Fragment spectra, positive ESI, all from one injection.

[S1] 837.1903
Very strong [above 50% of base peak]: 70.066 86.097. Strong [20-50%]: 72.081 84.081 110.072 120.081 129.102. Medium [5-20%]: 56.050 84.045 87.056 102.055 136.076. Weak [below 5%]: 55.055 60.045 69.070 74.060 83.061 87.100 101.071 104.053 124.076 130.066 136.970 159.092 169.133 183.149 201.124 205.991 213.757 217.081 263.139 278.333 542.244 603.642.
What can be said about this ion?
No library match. No confident formula. Low-mass fragments fit 136.076 C8H10NO+, 129.102 C6H13N2O+, 120.081 C8H10N+, 110.072 C5H8N3+, 102.055 C4H8NO2+, 87.056 C3H7N2O+, 86.097 C5H12N+, 84.081 C5H10N+, 84.045 C4H6NO+, 72.081 C4H10N+, 70.066 C4H8N+, 56.050 C3H6N+. Often a marker: 136.076 (tyrosine immonium), 120.081 (phenylalanine immonium), 110.072 (histidine immonium); isomers are possible. Elutes at 4.3 min.

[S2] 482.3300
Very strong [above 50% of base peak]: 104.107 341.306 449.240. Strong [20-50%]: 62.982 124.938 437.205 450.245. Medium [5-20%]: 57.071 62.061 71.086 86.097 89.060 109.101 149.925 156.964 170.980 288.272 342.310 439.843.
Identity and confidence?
Tentative composition C27H48NO4S+. This spectrum alone may not be enough to confirm it. Elutes at 7.8 min.

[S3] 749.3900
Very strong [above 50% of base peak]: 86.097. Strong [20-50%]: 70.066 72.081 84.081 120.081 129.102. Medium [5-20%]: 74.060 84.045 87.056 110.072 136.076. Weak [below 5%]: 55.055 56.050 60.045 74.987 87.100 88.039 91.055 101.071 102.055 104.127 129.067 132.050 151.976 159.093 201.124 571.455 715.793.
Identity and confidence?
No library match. No confident formula. Low-mass fragments fit 136.076 C8H10NO+, 129.102 C6H13N2O+, 120.081 C8H10N+, 87.056 C3H7N2O+, 86.097 C5H12N+, 84.081 C5H10N+, 84.045 C4H6NO+, 74.060 C3H8NO+, 72.081 C4H10N+, 70.066 C4H8N+. Often a marker: 136.076 (tyrosine immonium), 120.081 (phenylalanine immonium), 86.097 (leucine or isoleucine immonium); isomers are possible. Elutes at 4.3 min.

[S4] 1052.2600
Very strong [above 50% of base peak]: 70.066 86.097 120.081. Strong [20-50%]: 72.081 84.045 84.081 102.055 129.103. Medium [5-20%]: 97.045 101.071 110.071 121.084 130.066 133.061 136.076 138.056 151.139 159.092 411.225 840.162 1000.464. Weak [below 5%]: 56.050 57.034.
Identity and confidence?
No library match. No confident formula. Low-mass fragments fit 159.092 C10H11N2+, 138.056 C7H8NO2+, 136.076 C8H10NO+, 129.103 C6H13N2O+, 120.081 C8H10N+, 110.071 C5H8N3+, 102.055 C4H8NO2+, 101.071 C4H9N2O+, 86.097 C5H12N+, 84.081 C5H10N+, 84.045 C4H6NO+, 72.081 C4H10N+, 70.066 C4H8N+. Often a marker: 120.081 (phenylalanine immonium), 86.097 (leucine or isoleucine immonium), 84.081 (lysine or pipecolate immonium); isomers are possible. Elutes at 5.0 min.

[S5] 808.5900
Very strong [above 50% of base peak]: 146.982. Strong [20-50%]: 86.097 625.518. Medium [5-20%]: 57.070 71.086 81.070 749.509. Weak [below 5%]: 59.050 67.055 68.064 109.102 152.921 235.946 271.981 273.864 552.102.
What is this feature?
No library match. No confident formula. Low-mass fragments fit 86.097 C5H12N+, 81.070 C6H9+, 71.086 C5H11+, 57.070 C4H9+. Often a marker: 86.097 (leucine or isoleucine immonium); isomers are possible. Elutes at 9.4 min.

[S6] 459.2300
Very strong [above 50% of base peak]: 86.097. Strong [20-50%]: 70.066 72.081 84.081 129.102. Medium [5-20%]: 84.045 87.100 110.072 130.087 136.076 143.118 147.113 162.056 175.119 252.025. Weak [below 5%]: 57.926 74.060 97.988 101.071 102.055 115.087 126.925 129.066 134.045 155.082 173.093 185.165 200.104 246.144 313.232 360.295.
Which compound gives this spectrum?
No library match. No confident formula. Low-mass fragments fit 147.113 C6H15N2O2+, 143.118 C7H15N2O+, 130.087 C6H12NO2+, 129.102 C6H13N2O+, 86.097 C5H12N+, 84.081 C5H10N+, 84.045 C4H6NO+, 72.081 C4H10N+, 70.066 C4H8N+. Often a marker: 86.097 (leucine or isoleucine immonium), 84.081 (lysine or pipecolate immonium), 70.066 (proline immonium); isomers are possible. Elutes at 1.4 min.

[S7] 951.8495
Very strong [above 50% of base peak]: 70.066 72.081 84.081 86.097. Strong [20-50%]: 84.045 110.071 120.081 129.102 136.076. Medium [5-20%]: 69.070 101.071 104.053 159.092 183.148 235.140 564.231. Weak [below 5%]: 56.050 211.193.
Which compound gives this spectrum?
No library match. No confident formula. Low-mass fragments fit 159.092 C10H11N2+, 136.076 C8H10NO+, 129.102 C6H13N2O+, 120.081 C8H10N+, 110.071 C5H8N3+, 101.071 C4H9N2O+, 86.097 C5H12N+, 84.081 C5H10N+, 84.045 C4H6NO+, 72.081 C4H10N+, 70.066 C4H8N+, 69.070 C5H9+. Often a marker: 136.076 (tyrosine immonium), 120.081 (phenylalanine immonium), 110.071 (histidine immonium); isomers are possible. Elutes at 4.9 min.

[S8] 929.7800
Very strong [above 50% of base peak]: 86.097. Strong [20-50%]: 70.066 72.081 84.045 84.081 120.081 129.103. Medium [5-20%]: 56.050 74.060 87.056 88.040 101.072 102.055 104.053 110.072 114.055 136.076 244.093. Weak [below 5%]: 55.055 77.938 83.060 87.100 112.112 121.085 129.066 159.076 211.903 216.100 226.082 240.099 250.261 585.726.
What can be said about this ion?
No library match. No confident formula. Low-mass fragments fit 136.076 C8H10NO+, 129.103 C6H13N2O+, 120.081 C8H10N+, 114.055 C5H8NO2+, 110.072 C5H8N3+, 102.055 C4H8NO2+, 101.072 C4H9N2O+, 88.040 C3H6NO2+, 87.056 C3H7N2O+, 86.097 C5H12N+, 84.081 C5H10N+, 84.045 C4H6NO+, 74.060 C3H8NO+, 72.081 C4H10N+, 70.066 C4H8N+, 56.050 C3H6N+. Often a marker: 120.081 (phenylalanine immonium), 110.072 (histidine immonium), 86.097 (leucine or isoleucine immonium); isomers are possible. Elutes at 4.8 min.

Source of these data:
Organism: Mus musculus
Acquired on: Q Exactive
Study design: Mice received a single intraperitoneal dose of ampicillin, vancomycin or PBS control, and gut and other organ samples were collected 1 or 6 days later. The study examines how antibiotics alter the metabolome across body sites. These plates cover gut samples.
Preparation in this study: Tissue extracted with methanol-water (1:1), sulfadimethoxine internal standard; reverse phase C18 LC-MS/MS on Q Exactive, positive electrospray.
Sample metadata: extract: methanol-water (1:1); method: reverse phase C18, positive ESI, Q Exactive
Project: ABX 3D Mouse Plates 1-16
